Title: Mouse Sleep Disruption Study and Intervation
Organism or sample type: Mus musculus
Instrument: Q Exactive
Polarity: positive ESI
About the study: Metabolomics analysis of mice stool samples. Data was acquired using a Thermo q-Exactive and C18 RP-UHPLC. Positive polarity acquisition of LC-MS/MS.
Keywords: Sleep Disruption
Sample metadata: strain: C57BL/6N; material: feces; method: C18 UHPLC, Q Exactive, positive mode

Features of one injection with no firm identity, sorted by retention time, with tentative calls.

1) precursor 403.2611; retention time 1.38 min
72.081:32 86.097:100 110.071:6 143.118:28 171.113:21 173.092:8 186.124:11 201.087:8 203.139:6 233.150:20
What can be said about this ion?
Low-mass fragments fit 86.097 C5H12N+, 72.081 C4H10N+. Commonly read as 86.097 (leucine or isoleucine immonium), though other structures fit. Formula candidates: C20H39N2O4S+ (score 0.18, explains 89%).

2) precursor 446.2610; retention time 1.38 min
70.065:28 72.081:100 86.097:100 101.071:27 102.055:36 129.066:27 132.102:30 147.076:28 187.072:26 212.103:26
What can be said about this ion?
Likely formula C19H35N5O7 ([M+H]+, ion C19H36N5O7+). This scan alone may not settle the call. Estimated probability 0.78.
Annotated peaks: 212.103 C9H14N3O3+; 187.072 C7H11N2O4+; 147.076 C5H11N2O3+; 132.102 C6H14NO2+; 129.066 C5H9N2O2+; 102.055 C4H8NO2+; 101.071 C4H9N2O+; 86.097 C5H12N+; 72.081 C4H10N+; 70.065 C4H8N+

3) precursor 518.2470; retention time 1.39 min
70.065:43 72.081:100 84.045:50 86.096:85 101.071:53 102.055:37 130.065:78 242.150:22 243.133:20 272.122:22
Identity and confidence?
Likely formula C21H35N5O10 ([M+H]+, ion C21H36N5O10+). Estimated probability 0.70.
Annotated peaks: 272.122 C11H18N3O5+; 243.133 C11H19N2O4+; 242.150 C11H20N3O3+; 130.065 C9H8N+; 102.055 C4H8NO2+; 101.071 C4H9N2O+; 86.096 C5H12N+; 84.045 C4H6NO+; 72.081 C4H10N+; 70.065 C4H8N+

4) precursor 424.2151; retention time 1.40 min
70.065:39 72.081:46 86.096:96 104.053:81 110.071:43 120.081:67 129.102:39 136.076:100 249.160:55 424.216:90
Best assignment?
Ion formula probably C17H31N5NaO6+. Another ion of the same compound would help confirm this. Estimated probability 0.71.
Annotated peaks: 424.216 precursor; 249.160 C14H21N2O2+; 136.076 C8H10NO+; 129.102 C6H13N2O+; 120.081 C8H10N+; 110.071 C5H8N3+; 86.096 C5H12N+; 72.081 C4H10N+; 70.065 C4H8N+

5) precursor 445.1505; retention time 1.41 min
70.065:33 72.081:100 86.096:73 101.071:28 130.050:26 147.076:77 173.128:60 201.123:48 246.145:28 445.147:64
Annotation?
Low-mass fragments fit 130.050 C5H8NO3+, 101.071 C4H9N2O+, 86.096 C5H12N+, 72.081 C4H10N+, 70.065 C4H8N+. Commonly read as 86.096 (leucine or isoleucine immonium), 70.065 (proline immonium), though other structures fit.

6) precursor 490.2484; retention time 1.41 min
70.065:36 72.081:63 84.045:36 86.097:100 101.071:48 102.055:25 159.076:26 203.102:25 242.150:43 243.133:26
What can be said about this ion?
Ion formula probably C20H36N5O9+. Estimated probability 0.61.
Annotated peaks: 243.133 C11H19N2O4+; 242.150 C11H20N3O3+; 203.102 C8H15N2O4+; 159.076 C6H11N2O3+; 102.055 C4H8NO2+; 101.071 C4H9N2O+; 86.097 C5H12N+; 84.045 C4H6NO+; 72.081 C4H10N+; 70.065 C4H8N+

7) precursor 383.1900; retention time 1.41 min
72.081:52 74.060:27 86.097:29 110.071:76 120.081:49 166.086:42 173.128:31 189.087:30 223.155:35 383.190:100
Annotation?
Low-mass fragments fit 120.081 C8H10N+, 86.097 C5H12N+, 74.060 C3H8NO+, 72.081 C4H10N+. Commonly read as 120.081 (phenylalanine immonium), 86.097 (leucine or isoleucine immonium), though other structures fit. Formula candidates: C17H27N4O6+ (score 0.11, explains 100%).

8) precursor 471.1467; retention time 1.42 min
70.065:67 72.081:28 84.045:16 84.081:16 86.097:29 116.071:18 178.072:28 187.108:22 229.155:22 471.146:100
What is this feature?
Low-mass fragments fit 116.071 C5H10NO2+, 86.097 C5H12N+, 84.081 C5H10N+, 84.045 C4H6NO+, 72.081 C4H10N+, 70.065 C4H8N+. Commonly read as 86.097 (leucine or isoleucine immonium), 84.081 (lysine or pipecolate immonium), 84.045 (glutamate or glutamine fragment), though other structures fit.
